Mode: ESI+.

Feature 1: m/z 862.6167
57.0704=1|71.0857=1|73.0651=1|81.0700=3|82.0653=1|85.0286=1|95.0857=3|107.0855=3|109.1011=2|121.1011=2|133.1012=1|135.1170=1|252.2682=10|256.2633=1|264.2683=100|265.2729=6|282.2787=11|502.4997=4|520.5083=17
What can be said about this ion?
Likely the lipid Hex2Cer 34:1;O2 (C46H87NO13, [M+H]+). tR 7.0 min.
Annotated peaks: m/z 252.2682 C17H34N+; m/z 264.2683 C18H34N+; m/z 282.2787 C18H36NO+; m/z 520.5083 C34H66NO2+

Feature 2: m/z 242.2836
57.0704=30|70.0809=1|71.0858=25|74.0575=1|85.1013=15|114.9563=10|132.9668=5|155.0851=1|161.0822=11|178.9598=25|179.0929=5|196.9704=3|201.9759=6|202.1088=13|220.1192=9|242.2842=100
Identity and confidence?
Ion formula C16H36N+; adduct and structure open. tR 6.9 min.

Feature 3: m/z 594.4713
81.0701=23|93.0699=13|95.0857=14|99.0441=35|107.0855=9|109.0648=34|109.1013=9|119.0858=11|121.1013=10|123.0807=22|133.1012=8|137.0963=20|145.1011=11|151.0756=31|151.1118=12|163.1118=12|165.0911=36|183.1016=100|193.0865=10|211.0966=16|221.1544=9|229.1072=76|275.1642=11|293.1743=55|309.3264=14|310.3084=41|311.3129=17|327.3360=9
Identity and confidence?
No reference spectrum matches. Formula candidates: C35H64NO6+ (score 0.60, explains 92%). If right, neutral C35H60O6, [M+NH4]+. If C35H64NO6+: main product ions: 310.3084 C20H40NO+, 293.1743 C17H25O4+, 275.1642 C17H23O3+, 229.1072 C11H17O5+, 221.1544 C14H21O2+, 211.0966 C11H15O4+, 193.0865 C11H13O3+, 183.1016 C10H15O3+, 165.0911 C10H13O2+, 163.1118 C11H15O+, 151.1118 C10H15O+, 151.0756 C9H11O2+, 145.1011 C11H13+, 137.0963 C9H13O+, 119.0858 C9H11+, 109.1013 C8H13+, 109.0648 C7H9O+, 107.0855 C8H11+, 99.0441 C5H7O2+, 95.0857 C7H11+, 93.0699 C7H9+, 81.0701 C6H9+. tR 6.8 min.

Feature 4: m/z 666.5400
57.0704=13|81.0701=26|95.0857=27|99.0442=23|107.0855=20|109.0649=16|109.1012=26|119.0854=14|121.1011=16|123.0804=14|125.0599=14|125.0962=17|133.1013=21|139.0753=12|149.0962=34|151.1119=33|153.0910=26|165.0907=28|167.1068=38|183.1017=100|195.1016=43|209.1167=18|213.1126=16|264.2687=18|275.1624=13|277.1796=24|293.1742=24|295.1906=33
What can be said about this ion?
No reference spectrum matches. Formula candidates: C36H77NO7P+ (score 0.12, explains 100%). Low-mass fragments fit 119.0854 C9H11+, 109.1012 C8H13+, 107.0855 C8H11+, 95.0857 C7H11+, 81.0701 C6H9+, 57.0704 C4H9+. tR 6.7 min.

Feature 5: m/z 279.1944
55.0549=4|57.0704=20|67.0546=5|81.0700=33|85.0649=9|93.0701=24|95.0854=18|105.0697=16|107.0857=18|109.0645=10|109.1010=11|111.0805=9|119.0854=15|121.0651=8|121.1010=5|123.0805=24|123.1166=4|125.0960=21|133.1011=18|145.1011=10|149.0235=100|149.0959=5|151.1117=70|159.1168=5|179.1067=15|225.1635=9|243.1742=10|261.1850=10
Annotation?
Ion formula C17H27O3+; adduct and structure open. tR 6.8 min.
Annotated peaks: m/z 55.0549 C4H7+; m/z 57.0704 C4H9+; m/z 67.0546 C5H7+; m/z 81.0700 C6H9+; m/z 85.0649 C5H9O+; m/z 93.0701 C7H9+; m/z 95.0854 C7H11+; m/z 105.0697 C8H9+; m/z 107.0857 C8H11+; m/z 109.0645 C7H9O+; m/z 109.1010 C8H13+; m/z 111.0805 C7H11O+; m/z 119.0854 C9H11+; m/z 121.0651 C8H9O+; m/z 123.1166 C9H15+; m/z 145.1011 C11H13+; m/z 149.0959 C10H13O+; m/z 151.1117 C10H15O+; m/z 159.1168 C12H15+; m/z 179.1067 C11H15O2+; m/z 225.1635 C17H21+ (loss of 3 H2O); m/z 243.1742 C17H23O+ (loss of 2 H2O); m/z 261.1850 C17H25O2+ (loss of H2O)

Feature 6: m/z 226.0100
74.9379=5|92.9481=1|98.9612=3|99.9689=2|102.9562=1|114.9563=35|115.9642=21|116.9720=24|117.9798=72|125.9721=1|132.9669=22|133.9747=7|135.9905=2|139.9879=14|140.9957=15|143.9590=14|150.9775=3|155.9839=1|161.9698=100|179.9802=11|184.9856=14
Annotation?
Likely inorganic or metal-containing ion. tR 6.9 min.

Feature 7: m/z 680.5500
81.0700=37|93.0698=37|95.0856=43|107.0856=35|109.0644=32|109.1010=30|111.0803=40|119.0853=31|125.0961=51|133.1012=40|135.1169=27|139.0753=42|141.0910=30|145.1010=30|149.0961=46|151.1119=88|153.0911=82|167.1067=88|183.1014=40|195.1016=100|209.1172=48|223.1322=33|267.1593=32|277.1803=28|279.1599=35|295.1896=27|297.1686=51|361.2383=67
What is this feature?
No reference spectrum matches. Formula candidates: C40H74NO7+ (score 0.17, explains 100%). Low-mass fragments fit 145.1010 C11H13+, 135.1169 C10H15+, 119.0853 C9H11+, 109.1010 C8H13+, 107.0856 C8H11+, 95.0856 C7H11+, 93.0698 C7H9+, 81.0700 C6H9+. tR 7.1 min.

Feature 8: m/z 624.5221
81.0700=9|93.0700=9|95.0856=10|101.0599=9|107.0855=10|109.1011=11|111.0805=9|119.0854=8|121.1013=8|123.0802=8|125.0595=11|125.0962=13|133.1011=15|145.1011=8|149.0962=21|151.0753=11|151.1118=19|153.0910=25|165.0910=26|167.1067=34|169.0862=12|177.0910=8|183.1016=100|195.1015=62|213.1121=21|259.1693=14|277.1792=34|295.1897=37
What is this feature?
Ion formula probably C37H70NO6+. tR 6.9 min.
Annotated peaks: m/z 81.0700 C6H9+; m/z 93.0700 C7H9+; m/z 95.0856 C7H11+; m/z 101.0599 C5H9O2+; m/z 107.0855 C8H11+; m/z 109.1011 C8H13+; m/z 111.0805 C7H11O+; m/z 119.0854 C9H11+; m/z 125.0595 C7H9O2+; m/z 145.1011 C11H13+; m/z 149.0962 C10H13O+; m/z 151.0753 C9H11O2+; m/z 151.1118 C10H15O+; m/z 153.0910 C9H13O2+; m/z 165.0910 C10H13O2+; m/z 167.1067 C10H15O2+; m/z 169.0862 C9H13O3+; m/z 177.0910 C11H13O2+; m/z 183.1016 C10H15O3+; m/z 195.1015 C11H15O3+; m/z 213.1121 C11H17O4+; m/z 259.1693 C17H23O2+; m/z 277.1792 C17H25O3+; m/z 295.1897 C17H27O4+

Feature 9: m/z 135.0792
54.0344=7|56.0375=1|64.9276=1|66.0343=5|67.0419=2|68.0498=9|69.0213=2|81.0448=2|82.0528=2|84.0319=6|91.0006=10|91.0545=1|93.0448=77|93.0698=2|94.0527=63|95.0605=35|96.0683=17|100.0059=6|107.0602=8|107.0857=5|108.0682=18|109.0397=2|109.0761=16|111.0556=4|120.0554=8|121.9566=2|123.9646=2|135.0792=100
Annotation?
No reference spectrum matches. No confident formula. Precursor loses HCN to 108.0682. Low-mass fragments fit 107.0857 C8H11+, 107.0602 C6H7N2+, 95.0605 C5H7N2+, 93.0448 C5H5N2+, 68.0498 C4H6N+, 66.0343 C4H4N+. tR 6.8 min.

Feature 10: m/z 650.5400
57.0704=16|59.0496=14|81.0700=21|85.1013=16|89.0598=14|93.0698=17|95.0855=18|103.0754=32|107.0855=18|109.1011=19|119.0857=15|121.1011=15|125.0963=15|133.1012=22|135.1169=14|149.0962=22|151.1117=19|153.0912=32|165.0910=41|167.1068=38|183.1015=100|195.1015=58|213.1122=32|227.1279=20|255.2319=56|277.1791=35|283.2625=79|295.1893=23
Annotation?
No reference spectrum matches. No confident formula. Low-mass fragments fit 135.1169 C10H15+, 119.0857 C9H11+, 109.1011 C8H13+, 107.0855 C8H11+, 95.0855 C7H11+, 93.0698 C7H9+, 89.0598 C4H9O2+, 85.1013 C6H13+, 81.0700 C6H9+, 59.0496 C3H7O+, 57.0704 C4H9+. tR 7.0 min.

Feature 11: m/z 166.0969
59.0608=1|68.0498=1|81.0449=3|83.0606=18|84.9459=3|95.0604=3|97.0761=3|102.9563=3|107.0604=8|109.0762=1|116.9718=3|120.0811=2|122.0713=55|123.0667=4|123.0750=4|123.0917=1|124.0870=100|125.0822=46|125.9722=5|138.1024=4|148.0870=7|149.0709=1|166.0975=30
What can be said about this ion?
Ion C8H12N3O+, likely [M+H]+ of C8H11N3O; structure open. tR 7.0 min.
Structure candidates for C8H11N3O [M+H]+, most likely first: 5% N-[(2-methylpyrimidin-4-yl)methyl]acetamide, CC(=O)NCc1ccnc(C)n1; 5% CC(=O)Cc1cnc(C)nc1N (in silico); 3% Cc1ncc(CCC=O)c(N)n1 (in silico); 87% other
Annotated peaks: m/z 83.0606 C4H7N2+ (loss of C4H5NO); m/z 107.0604 C6H7N2+ (loss of C2H5NO); m/z 122.0713 C6H8N3+ (loss of C2H4O); m/z 124.0870 C6H10N3+ (loss of C2H2O); m/z 148.0870 C8H10N3+ (loss of H2O); m/z 166.0975 C8H12N3O+ (precursor)

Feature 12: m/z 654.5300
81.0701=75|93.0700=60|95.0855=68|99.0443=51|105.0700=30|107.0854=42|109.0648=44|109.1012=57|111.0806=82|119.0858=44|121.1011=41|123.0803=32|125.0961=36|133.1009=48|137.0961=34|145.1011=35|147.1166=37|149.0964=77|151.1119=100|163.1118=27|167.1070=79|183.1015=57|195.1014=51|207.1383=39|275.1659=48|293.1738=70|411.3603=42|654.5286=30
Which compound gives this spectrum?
Ion C38H72NO7+, likely [M+NH4]+ of C38H68O7; structure open. tR 6.9 min.
Annotated peaks: m/z 81.0701 C6H9+; m/z 93.0700 C7H9+; m/z 95.0855 C7H11+; m/z 99.0443 C5H7O2+; m/z 105.0700 C8H9+; m/z 107.0854 C8H11+; m/z 109.0648 C7H9O+; m/z 109.1012 C8H13+; m/z 111.0806 C7H11O+; m/z 119.0858 C9H11+; m/z 137.0961 C9H13O+; m/z 145.1011 C11H13+; m/z 147.1166 C11H15+; m/z 149.0964 C10H13O+; m/z 151.1119 C10H15O+; m/z 163.1118 C11H15O+; m/z 167.1070 C10H15O2+; m/z 183.1015 C10H15O3+; m/z 195.1014 C11H15O3+; m/z 207.1383 C13H19O2+; m/z 275.1659 C17H23O3+; m/z 293.1738 C17H25O4+; m/z 654.5286 C38H72NO7+ (precursor)

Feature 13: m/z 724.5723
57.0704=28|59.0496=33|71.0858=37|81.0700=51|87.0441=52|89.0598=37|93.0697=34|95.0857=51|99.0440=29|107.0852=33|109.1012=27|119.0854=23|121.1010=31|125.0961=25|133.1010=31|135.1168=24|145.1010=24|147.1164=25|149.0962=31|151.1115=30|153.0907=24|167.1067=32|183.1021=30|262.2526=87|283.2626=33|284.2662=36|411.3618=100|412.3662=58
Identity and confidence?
Ion formula probably C42H78NO8+. This scan alone may not settle the call. tR 6.8 min.
Annotated peaks: m/z 57.0704 C4H9+; m/z 59.0496 C3H7O+; m/z 71.0858 C5H11+; m/z 81.0700 C6H9+; m/z 87.0441 C4H7O2+; m/z 93.0697 C7H9+; m/z 95.0857 C7H11+; m/z 99.0440 C5H7O2+; m/z 107.0852 C8H11+; m/z 109.1012 C8H13+; m/z 119.0854 C9H11+; m/z 135.1168 C10H15+; m/z 145.1010 C11H13+; m/z 147.1164 C11H15+; m/z 149.0962 C10H13O+; m/z 151.1115 C10H15O+; m/z 153.0907 C9H13O2+; m/z 167.1067 C10H15O2+; m/z 183.1021 C10H15O3+; m/z 262.2526 C18H32N+; m/z 283.2626 C18H35O2+

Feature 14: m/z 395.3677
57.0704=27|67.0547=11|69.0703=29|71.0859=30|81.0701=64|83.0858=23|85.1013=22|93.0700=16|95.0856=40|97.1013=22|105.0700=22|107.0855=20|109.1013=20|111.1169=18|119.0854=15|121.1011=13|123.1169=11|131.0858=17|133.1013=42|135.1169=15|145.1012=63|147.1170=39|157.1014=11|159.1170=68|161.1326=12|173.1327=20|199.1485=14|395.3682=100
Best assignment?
Ion C29H47+, likely [M+H-2H2O]+ of C29H50O2; structure open. Likely class: Steroids and steroid derivatives. tR 6.9 min.
Annotated peaks: m/z 57.0704 C4H9+; m/z 67.0547 C5H7+; m/z 69.0703 C5H9+; m/z 71.0859 C5H11+; m/z 81.0701 C6H9+; m/z 83.0858 C6H11+; m/z 85.1013 C6H13+; m/z 93.0700 C7H9+; m/z 95.0856 C7H11+; m/z 97.1013 C7H13+; m/z 105.0700 C8H9+; m/z 107.0855 C8H11+; m/z 109.1013 C8H13+; m/z 111.1169 C8H15+; m/z 119.0854 C9H11+; m/z 123.1169 C9H15+; m/z 131.0858 C10H11+; m/z 135.1169 C10H15+; m/z 145.1012 C11H13+; m/z 147.1170 C11H15+; m/z 157.1014 C12H13+; m/z 159.1170 C12H15+; m/z 161.1326 C12H17+; m/z 173.1327 C13H17+; m/z 199.1485 C15H19+; m/z 395.3682 C29H47+ (precursor)

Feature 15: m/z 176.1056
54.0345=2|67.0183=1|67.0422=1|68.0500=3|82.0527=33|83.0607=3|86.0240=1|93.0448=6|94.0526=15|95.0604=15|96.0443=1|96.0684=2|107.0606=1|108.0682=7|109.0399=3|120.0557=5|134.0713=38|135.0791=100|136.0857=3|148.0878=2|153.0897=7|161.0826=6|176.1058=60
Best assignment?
Ion formula probably C9H15NNaO+. Another ion of the same compound would help confirm this. tR 7.0 min.

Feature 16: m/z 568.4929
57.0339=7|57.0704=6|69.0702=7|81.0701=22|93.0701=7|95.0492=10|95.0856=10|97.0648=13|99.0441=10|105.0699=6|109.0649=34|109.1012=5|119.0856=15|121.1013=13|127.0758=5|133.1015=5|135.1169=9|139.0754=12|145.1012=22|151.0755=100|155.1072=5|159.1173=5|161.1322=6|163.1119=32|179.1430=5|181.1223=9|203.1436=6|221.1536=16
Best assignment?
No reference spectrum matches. Formula candidates: C34H66NO5+ (score 0.78, explains 100%). If right, neutral C34H62O5, [M+NH4]+. If C34H66NO5+: fragments: 221.1536 C14H21O2+, 203.1436 C14H19O+, 181.1223 C11H17O2+, 179.1430 C12H19O+, 163.1119 C11H15O+, 161.1322 C12H17+, 159.1173 C12H15+, 155.1072 C9H15O2+, 151.0755 C9H11O2+, 145.1012 C11H13+, 139.0754 C8H11O2+, 135.1169 C10H15+, 127.0758 C7H11O2+, 119.0856 C9H11+, 109.1012 C8H13+, 109.0649 C7H9O+, 105.0699 C8H9+, 99.0441 C5H7O2+, 97.0648 C6H9O+, 95.0856 C7H11+, 95.0492 C6H7O+, 93.0701 C7H9+, 81.0701 C6H9+, 69.0702 C5H9+, 57.0704 C4H9+, 57.0339 C3H5O+. tR 6.8 min.

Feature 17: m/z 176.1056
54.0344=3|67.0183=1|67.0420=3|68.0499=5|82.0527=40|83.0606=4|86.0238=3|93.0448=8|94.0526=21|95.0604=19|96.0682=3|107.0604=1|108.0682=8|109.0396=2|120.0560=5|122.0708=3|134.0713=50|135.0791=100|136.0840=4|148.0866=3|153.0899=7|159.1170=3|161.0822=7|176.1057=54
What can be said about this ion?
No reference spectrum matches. No confident formula. Low-mass fragments fit 68.0499 C4H6N+. tR 6.8 min.

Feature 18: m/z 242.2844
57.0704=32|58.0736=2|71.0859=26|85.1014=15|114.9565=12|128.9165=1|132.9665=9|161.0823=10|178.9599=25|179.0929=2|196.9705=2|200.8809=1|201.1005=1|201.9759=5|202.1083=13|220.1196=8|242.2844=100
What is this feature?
Ion formula C16H36N+; adduct and structure open. tR 7.1 min.

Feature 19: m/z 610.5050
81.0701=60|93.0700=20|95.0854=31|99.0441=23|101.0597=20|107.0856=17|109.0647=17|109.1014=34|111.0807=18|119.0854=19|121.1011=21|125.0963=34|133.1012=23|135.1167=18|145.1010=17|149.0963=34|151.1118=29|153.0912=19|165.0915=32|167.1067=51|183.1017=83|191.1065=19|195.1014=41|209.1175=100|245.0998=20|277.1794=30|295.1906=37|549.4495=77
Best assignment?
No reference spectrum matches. Formula candidates: C36H68NO6+ (score 0.63, explains 96%). If C36H68NO6+: fragment formulas: 549.4495 C34H61O5+, 295.1906 C17H27O4+, 277.1794 C17H25O3+, 209.1175 C12H17O3+, 195.1014 C11H15O3+, 191.1065 C12H15O2+, 183.1017 C10H15O3+, 167.1067 C10H15O2+, 165.0915 C10H13O2+, 153.0912 C9H13O2+, 151.1118 C10H15O+, 149.0963 C10H13O+, 145.1010 C11H13+, 135.1167 C10H15+, 119.0854 C9H11+, 111.0807 C7H11O+, 109.1014 C8H13+, 109.0647 C7H9O+, 107.0856 C8H11+, 101.0597 C5H9O2+, 99.0441 C5H7O2+, 95.0854 C7H11+, 93.0700 C7H9+, 81.0701 C6H9+. tR 6.9 min.

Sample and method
Sample origin: Homo sapiens
Mass spectrometer: Q Exactive
Material: nasal cavity
Method: C18 positive ESI, Q Exactive
Clinical group: healthy
Extract: ethanol-water (9:1)
Title: Amerindians UrbanizationGradient
MassIVE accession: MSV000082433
